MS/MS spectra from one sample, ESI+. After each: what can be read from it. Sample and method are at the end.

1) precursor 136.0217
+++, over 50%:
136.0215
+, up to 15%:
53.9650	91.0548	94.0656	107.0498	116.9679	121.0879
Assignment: Unknown. Eluted at 1.5 min.

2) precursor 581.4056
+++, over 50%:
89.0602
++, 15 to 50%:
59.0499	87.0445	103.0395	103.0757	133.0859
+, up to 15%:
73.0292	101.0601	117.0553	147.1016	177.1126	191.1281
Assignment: Low-mass fragments fit 147.1016 C7H15O3+, 133.0859 C6H13O3+, 117.0553 C5H9O3+, 103.0757 C5H11O2+, 103.0395 C4H7O3+, 101.0601 C5H9O2+, 89.0602 C4H9O2+, 87.0445 C4H7O2+, 73.0292 C3H5O2+. Eluted at 1.8 min.

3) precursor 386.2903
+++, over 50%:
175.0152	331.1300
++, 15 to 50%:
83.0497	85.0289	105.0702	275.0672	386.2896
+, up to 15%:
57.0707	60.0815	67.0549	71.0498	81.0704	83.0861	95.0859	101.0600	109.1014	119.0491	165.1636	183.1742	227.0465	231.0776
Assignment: Ion formula probably C21H40NO5+. This scan alone may not settle the call. Much of the strong signal is not assigned to this ion. Eluted at 2.1 min.

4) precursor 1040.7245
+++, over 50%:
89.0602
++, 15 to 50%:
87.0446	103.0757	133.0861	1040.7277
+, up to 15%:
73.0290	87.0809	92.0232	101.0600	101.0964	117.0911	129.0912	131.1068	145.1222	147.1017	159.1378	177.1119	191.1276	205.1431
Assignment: Low-mass fragments fit 147.1017 C7H15O3+, 133.0861 C6H13O3+, 131.1068 C7H15O2+, 129.0912 C7H13O2+, 117.0911 C6H13O2+, 103.0757 C5H11O2+, 101.0964 C6H13O+, 101.0600 C5H9O2+, 89.0602 C4H9O2+, 87.0809 C5H11O+, 87.0446 C4H7O2+, 73.0290 C3H5O2+. Eluted at 2.3 min.

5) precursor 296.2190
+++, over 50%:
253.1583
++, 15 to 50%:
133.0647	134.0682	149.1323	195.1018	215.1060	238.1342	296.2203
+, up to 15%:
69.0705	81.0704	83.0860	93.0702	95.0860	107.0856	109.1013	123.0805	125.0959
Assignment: Low-mass fragments fit 95.0860 C7H11+, 81.0704 C6H9+, 69.0705 C5H9+. Eluted at 2.3 min.

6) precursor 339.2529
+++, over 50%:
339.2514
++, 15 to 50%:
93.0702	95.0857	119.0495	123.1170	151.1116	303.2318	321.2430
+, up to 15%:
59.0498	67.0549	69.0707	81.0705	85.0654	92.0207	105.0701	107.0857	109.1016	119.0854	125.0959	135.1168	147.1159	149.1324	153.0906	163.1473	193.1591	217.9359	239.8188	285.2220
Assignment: Mass differences fit H2O to 321.2430, 2 H2O to 303.2318, 3 H2O to 285.2220. Low-mass fragments fit 135.1168 C10H15+, 123.1170 C9H15+, 119.0854 C9H11+, 109.1016 C8H13+, 107.0857 C8H11+, 105.0701 C8H9+, 95.0857 C7H11+, 93.0702 C7H9+, 85.0654 C5H9O+, 81.0705 C6H9+, 69.0707 C5H9+, 67.0549 C5H7+, 59.0498 C3H7O+. Eluted at 2.5 min.

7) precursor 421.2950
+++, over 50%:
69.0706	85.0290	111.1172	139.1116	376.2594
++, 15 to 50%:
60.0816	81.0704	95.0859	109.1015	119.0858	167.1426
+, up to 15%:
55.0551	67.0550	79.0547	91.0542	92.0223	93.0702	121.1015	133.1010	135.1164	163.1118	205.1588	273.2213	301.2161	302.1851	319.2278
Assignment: Ion formula probably C25H41O5+. Confidence 0.57. Eluted at 2.6 min.
Peak formulas, by exact mass: 55.0551 C4H7+; 67.0550 C5H7+; 69.0706 C5H9+; 79.0547 C6H7+; 81.0704 C6H9+; 85.0290 C4H5O2+; 91.0542 C7H7+; 93.0702 C7H9+; 95.0859 C7H11+; 109.1015 C8H13+; 111.1172 C8H15+; 119.0858 C9H11+; 121.1015 C9H13+; 133.1010 C10H13+; 135.1164 C10H15+; 139.1116 C9H15O+; 163.1118 C11H15O+; 167.1426 C11H19O+; 205.1588 C14H21O+; 273.2213 C19H29O+; 319.2278 C20H31O3+

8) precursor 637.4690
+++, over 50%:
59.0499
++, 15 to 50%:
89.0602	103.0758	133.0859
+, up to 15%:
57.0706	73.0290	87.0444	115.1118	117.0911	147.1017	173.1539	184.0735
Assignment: Low-mass fragments fit 173.1539 C10H21O2+, 147.1017 C7H15O3+, 133.0859 C6H13O3+, 117.0911 C6H13O2+, 115.1118 C7H15O+, 103.0758 C5H11O2+, 89.0602 C4H9O2+, 73.0290 C3H5O2+. Eluted at 3.1 min.

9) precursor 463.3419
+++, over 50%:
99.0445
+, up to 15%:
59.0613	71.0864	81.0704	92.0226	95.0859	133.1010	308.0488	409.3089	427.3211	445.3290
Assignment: Tentative formulas, best first: C28H47O5+, score 0.87. Assuming C28H47O5+: fragment formulas: 427.3211 C28H43O3+, 133.1010 C10H13+, 99.0445 C5H7O2+, 95.0859 C7H11+, 81.0704 C6H9+, 71.0864 C5H11+. Eluted at 3.5 min.

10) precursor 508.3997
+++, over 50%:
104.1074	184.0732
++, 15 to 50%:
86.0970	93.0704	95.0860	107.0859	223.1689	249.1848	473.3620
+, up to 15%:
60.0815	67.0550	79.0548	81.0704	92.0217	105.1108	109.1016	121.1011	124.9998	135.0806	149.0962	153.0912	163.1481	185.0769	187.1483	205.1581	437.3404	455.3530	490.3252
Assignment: Low-mass fragments fit 163.1481 C12H19+, 149.0962 C10H13O+, 135.0806 C9H11O+, 121.1011 C9H13+, 109.1016 C8H13+, 107.0859 C8H11+, 104.1074 C5H14NO+, 95.0860 C7H11+, 93.0704 C7H9+, 86.0970 C5H12N+, 81.0704 C6H9+, 60.0815 C3H10N+. Eluted at 3.7 min.

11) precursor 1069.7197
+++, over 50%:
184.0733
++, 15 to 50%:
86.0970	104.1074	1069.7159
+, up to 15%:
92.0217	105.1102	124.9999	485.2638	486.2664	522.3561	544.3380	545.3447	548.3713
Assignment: Low-mass fragments fit 104.1074 C5H14NO+, 86.0970 C5H12N+. Eluted at 4.1 min.

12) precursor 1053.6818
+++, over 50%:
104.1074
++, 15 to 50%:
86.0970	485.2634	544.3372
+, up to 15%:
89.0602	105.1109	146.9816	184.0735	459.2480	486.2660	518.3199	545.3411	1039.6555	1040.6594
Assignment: Low-mass fragments fit 104.1074 C5H14NO+, 89.0602 C4H9O2+, 86.0970 C5H12N+. Eluted at 4.1 min.

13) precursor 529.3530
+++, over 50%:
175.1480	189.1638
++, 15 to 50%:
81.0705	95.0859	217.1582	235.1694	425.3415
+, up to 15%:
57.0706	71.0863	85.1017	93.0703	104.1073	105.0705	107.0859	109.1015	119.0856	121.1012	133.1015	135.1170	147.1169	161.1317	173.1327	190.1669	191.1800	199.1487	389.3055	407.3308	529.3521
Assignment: Likely formula C32H48O6 ([M+H]+, ion C32H49O6+). Class: Prenol lipids. Confidence 0.73. Eluted at 4.1 min.
Peak formulas, by exact mass: 57.0706 C4H9+; 71.0863 C5H11+; 81.0705 C6H9+; 85.1017 C6H13+; 93.0703 C7H9+; 95.0859 C7H11+; 105.0705 C8H9+; 107.0859 C8H11+; 109.1015 C8H13+; 119.0856 C9H11+; 121.1012 C9H13+; 133.1015 C10H13+; 135.1170 C10H15+; 147.1169 C11H15+; 173.1327 C13H17+; 175.1480 C13H19+; 189.1638 C14H21+; 191.1800 C14H23+; 199.1487 C15H19+; 235.1694 C15H23O2+; 389.3055 C25H41O3+; 407.3308 C29H43O+; 425.3415 C29H45O2+; 529.3521 C32H49O6+ (precursor)
Chance of each structure for C32H48O6 [M+H]+: CC1(C(=O)OCC(=O)O)CCC2(C)CCC3(C)C(=CC(=O)C4C5(C)CCC(O)C(C)(C)C5CCC43C)C2C1, p=0.10; CC1(C(=O)O)CCC2(C)CCC3(C)C(=CC(=O)C4C5(C)CCC(OCC(=O)O)C(C)(C)C5CCC43C)C2C1, p=0.06; other, p=0.84

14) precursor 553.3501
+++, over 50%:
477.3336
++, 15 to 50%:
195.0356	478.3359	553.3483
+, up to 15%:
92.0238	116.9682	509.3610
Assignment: Ion formula probably C32H50NaO6+. Eluted at 4.5 min.

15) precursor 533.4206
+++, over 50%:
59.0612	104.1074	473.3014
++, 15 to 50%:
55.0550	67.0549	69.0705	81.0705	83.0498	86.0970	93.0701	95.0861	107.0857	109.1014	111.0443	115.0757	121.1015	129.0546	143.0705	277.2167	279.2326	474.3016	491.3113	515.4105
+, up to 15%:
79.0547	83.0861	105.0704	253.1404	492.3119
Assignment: Mass differences fit H2O to 515.4105. Low-mass fragments fit 143.0705 C7H11O3+, 129.0546 C6H9O3+, 121.1015 C9H13+, 115.0757 C6H11O2+, 111.0443 C6H7O2+, 109.1014 C8H13+, 107.0857 C8H11+, 105.0704 C8H9+, 104.1074 C5H14NO+, 95.0861 C7H11+, 93.0701 C7H9+, 86.0970 C5H12N+, 83.0861 C6H11+, 83.0498 C5H7O+, 81.0705 C6H9+, 79.0547 C6H7+, 69.0705 C5H9+, 67.0549 C5H7+. Eluted at 5.8 min.

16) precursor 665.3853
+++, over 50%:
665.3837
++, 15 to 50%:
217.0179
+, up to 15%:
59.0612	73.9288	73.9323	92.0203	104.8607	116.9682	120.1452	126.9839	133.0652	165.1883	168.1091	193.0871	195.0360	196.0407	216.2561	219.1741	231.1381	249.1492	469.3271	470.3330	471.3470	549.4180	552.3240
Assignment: Tentatively Antioxidant 1035, CC(C)(C)c1cc(CCC(=O)OCCSCCOC(=O)CCc2cc(C(C)(C)C)c(O)c(C(C)(C)C)c2)cc(C(C)(C)C)c1O (C38H58O6S, [M+Na]+). Class: Benzene and substituted derivatives. Another ion of the same compound would help confirm this. Confidence 0.51. Eluted at 6.0 min.
Peak formulas, by exact mass: 133.0652 C9H9O+; 193.0871 C11H13O3+; 217.0179 C8H9O5S+; 219.1741 C15H23O+; 231.1381 C15H19O2+; 249.1492 C15H21O3+; 665.3837 C38H58NaO6S+ (precursor)

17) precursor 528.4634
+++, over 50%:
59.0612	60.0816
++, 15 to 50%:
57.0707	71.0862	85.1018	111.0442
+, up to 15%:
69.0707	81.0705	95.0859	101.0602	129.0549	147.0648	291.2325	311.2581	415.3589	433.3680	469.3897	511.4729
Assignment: Low-mass fragments fit 129.0549 C6H9O3+, 111.0442 C6H7O2+, 101.0602 C5H9O2+, 85.1018 C6H13+, 71.0862 C5H11+. Eluted at 6.2 min.

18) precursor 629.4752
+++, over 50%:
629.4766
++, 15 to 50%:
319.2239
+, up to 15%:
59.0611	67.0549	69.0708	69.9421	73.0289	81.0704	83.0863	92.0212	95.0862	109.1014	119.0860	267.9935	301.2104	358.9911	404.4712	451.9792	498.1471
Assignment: Low-mass fragments fit 119.0860 C9H11+, 109.1014 C8H13+, 95.0862 C7H11+, 83.0863 C6H11+, 81.0704 C6H9+, 73.0289 C3H5O2+, 67.0549 C5H7+, 59.0611 C2H7N2+. Eluted at 6.8 min.

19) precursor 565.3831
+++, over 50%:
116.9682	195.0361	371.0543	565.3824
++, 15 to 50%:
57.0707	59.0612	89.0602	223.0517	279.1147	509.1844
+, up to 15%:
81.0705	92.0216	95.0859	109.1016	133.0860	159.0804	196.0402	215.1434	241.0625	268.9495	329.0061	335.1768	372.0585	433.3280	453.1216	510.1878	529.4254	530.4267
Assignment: Low-mass fragments fit 133.0860 C6H13O3+, 109.1016 C8H13+, 95.0859 C7H11+, 89.0602 C4H9O2+, 81.0705 C6H9+. Eluted at 7.0 min.

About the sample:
Organism: Homo sapiens
Mass spectrometer: Q-Exactive MS
Study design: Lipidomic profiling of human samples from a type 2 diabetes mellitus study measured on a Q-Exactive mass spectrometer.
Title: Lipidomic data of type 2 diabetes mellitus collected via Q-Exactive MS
